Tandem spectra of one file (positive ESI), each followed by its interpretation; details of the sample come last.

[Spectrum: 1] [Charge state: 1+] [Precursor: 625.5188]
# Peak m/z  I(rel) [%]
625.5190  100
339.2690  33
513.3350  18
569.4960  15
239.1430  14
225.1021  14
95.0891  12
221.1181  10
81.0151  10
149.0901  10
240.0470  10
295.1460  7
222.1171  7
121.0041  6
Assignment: Tentative composition C41H69O4+. It comes off at 1688 s.

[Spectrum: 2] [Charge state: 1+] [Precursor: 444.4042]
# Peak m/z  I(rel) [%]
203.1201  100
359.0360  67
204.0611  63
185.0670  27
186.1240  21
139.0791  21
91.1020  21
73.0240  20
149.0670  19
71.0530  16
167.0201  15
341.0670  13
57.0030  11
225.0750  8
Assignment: Tentative composition C26H54NO4+. Much of the strong signal is not assigned to this ion. It comes off at 1688 s.

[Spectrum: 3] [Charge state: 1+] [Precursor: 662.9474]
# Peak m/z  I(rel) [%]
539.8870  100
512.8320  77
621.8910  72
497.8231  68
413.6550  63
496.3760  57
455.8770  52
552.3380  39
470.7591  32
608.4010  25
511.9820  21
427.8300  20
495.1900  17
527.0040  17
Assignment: Reads as inorganic or metal-containing ion. Confidence 0.65. It comes off at 1688 s.

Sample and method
Source: Homo sapiens
Mass spectrometer: Orbitrap Eclipse
Sample metadata: method: MS/MS in quadrupole linear ion trap; material: plasma (NIST SRM 1950 reference material)
Title: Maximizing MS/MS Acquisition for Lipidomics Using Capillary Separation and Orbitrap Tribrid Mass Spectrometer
